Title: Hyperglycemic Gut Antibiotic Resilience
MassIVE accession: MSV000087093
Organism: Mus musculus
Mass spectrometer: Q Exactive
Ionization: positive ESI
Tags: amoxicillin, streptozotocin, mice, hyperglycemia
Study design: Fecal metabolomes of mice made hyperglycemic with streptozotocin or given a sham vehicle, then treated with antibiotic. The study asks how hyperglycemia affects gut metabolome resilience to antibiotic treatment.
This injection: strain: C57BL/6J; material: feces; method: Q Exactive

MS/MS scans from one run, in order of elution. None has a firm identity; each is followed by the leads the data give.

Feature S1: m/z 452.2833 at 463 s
67.0543 17 C5H7+
69.0700 20 C5H9+
74.0059 32 C2H4NS+
81.0699 44 C6H9+
84.0808 35 C5H10N+
92.0165 16 C2H6NOS+
93.0699 21 C7H9+
95.0856 32 C7H11+
107.0855 15 C8H11+
109.1013 20 C8H13+
120.0114 29 C3H6NO2S+
120.9954 18 C3H5O3S+
121.1011 13 C9H13+
123.1167 11 C9H15+
135.1167 11 C10H15+
138.0221 18 C3H8NO3S+
162.0219 100 C5H8NO3S+
180.0322 24 C5H10NO4S+
Annotation?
Tentatively CC(=O)NC(CS(=O)CC=C(C)CCC=C(C)CCC=C(C)CCC=C(C)C)C(=O)O (C25H41NO4S, [M+H]+).
Chance of each structure for C25H41NO4S [M+H]+: CC(=O)NC(CS(=O)CC=C(C)CCC=C(C)CCC=C(C)CCC=C(C)C)C(=O)O: 0.52; not listed: 0.48

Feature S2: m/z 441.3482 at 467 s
67.0544 10 C5H7+
72.0444 17 C3H6NO+
72.0808 36 C4H10N+
79.0542 10 C6H7+
81.0698 14 C6H9+
91.0543 11 C7H7+
93.0699 14 C7H9+
95.0856 13 C7H11+
105.0701 11 C8H9+
107.0854 8 C8H11+
109.1013 7 C8H13+
114.0914 100 C6H12NO+
119.0856 9 C9H11+
131.1179 48 C6H15N2O+
144.0807 7 C10H10N+
149.0961 19 C10H13O+
165.0912 8 C10H13O2+
300.2617 16
Annotation?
Likely formula C28H44N2O2 ([M+H]+, ion C28H45N2O2+).

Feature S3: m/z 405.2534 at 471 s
173.0836 12 C11H11NO+•
174.0906 6 C11H12NO+
186.0914 8 C12H12NO+
188.0938 16 C11H12N2O+•
188.1073 20 C12H14NO+
202.1227 10 C13H16NO+
203.1176 38 C12H15N2O+
216.1380 6 C14H18NO+ (C12H15NO lost)
304.1331 14 C20H18NO2+ (C6H15N lost)
305.1281 5 C19H17N2O2+ (C7H16 lost)
332.1645 22 C22H22NO2+ (C4H11N lost)
333.1595 23 C21H21N2O2+ (C5H12 lost)
334.1671 11 C21H22N2O2+•
347.1745 10 C22H23N2O2+ (C4H10 lost)
349.1906 82 C22H25N2O2+ (C4H8 lost)
389.2218 17 C25H29N2O2+ (CH4 lost)
390.2251 35
405.2531 100 C26H33N2O2+ precursor
What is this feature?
Ion formula probably C26H33N2O2+.
Chance of each structure for C26H32N2O2 [M+H]+: CCOc1ccc2c(c1)C(C)=CC(C)(C)N2c1cc(O)cc2c1NC(C)(C)C=C2C: 0.17; not listed: 0.83

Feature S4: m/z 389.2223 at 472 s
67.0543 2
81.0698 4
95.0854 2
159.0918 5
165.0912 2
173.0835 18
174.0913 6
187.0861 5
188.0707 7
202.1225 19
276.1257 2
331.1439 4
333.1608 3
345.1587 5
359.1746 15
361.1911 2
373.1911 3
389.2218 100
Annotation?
Neutral losses: C2H4 to 361.1911. Tentative formulas, best first: C25H29N2O2+ (score 0.76, explains 100%). If right, neutral C25H28N2O2, [M+H]+. If C25H29N2O2+: assigned ions: 373.1911 C24H25N2O2+, 361.1911 C23H25N2O2+, 359.1746 C23H23N2O2+, 345.1587 C22H21N2O2+, 333.1608 C21H21N2O2+, 331.1439 C21H19N2O2+, 202.1225 C13H16NO+, 188.0707 C11H10NO2+, 187.0861 C11H11N2O+, 174.0913 C11H12NO+, 165.0912 C10H13O2+, 159.0918 C10H11N2+, 95.0854 C7H11+, 81.0698 C6H9+, 67.0543 C5H7+.

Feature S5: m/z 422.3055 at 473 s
67.0543 9 C5H7+
79.0543 8 C6H7+
81.0698 9 C6H9+
91.0542 16 C7H7+
93.0699 17 C7H9+
95.0854 5 C7H11+
103.0541 6 C8H7+
105.0700 9 C8H9+
107.0855 5 C8H11+
119.0856 7 C9H11+
121.0648 100 C8H9O+
121.1011 5 C9H13+
131.0856 6 C10H11+
133.1014 5 C10H13+
138.0913 15 C8H12NO+
145.1013 5 C11H13+
422.3054 7 C28H40NO2+ precursor
Which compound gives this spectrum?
Likely formula C28H39NO2 ([M+H]+, ion C28H40NO2+).

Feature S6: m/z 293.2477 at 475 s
55.0546 12 C4H7+
67.0543 81 C5H7+
69.0700 12 C5H9+
79.0541 15 C6H7+
81.0699 100 C6H9+
83.0857 9 C6H11+
93.0700 17 C7H9+
95.0855 87 C7H11+ (C12H22O2 lost)
105.0700 9 C8H9+ (C11H24O2 lost)
107.0854 13 C8H11+ (C11H22O2 lost)
109.1012 37 C8H13+ (C11H20O2 lost)
121.1012 10 C9H13+ (C10H20O2 lost)
123.1172 22 C9H15+ (C10H18O2 lost)
135.1169 16 C10H15+ (C9H18O2 lost)
137.1328 8 C10H17+ (C9H16O2 lost)
147.1171 15 C11H15+ (C8H18O2 lost)
165.1276 9 C11H17O+ (C8H16O lost)
261.2210 10 C18H29O+ (CH4O lost)
Identity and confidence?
Tentatively the lipid FA 18:3 methyl ester (C19H32O2, [M+H]+).

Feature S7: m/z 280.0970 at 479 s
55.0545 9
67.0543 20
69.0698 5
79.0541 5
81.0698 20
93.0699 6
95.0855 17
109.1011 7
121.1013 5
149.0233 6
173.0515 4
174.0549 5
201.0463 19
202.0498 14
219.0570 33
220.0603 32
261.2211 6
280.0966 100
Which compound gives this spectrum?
Neutral losses: C6H6 to 202.0498. By mass alone: 95.0855 C7H11+, 93.0699 C7H9+, 81.0698 C6H9+, 79.0541 C6H7+, 69.0698 C5H9+, 67.0543 C5H7+, 55.0545 C4H7+.

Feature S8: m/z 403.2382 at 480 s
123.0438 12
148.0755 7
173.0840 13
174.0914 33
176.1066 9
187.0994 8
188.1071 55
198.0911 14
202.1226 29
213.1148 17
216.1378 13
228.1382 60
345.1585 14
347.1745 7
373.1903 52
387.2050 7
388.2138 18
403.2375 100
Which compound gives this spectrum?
Neutral losses: C4H8 to 347.1745. Tentative formulas, best first: C26H31N2O2+ (score 0.84, explains 97%). If right, neutral C26H30N2O2, [M+H]+. If C26H31N2O2+: fragment formulas: 387.2050 C25H27N2O2+, 373.1903 C24H25N2O2+, 347.1745 C22H23N2O2+, 345.1585 C22H21N2O2+, 228.1382 C15H18NO+, 216.1378 C14H18NO+, 202.1226 C13H16NO+, 198.0911 C13H12NO+, 188.1071 C12H14NO+, 176.1066 C11H14NO+, 174.0914 C11H12NO+, 148.0755 C9H10NO+, 123.0438 C7H7O2+.
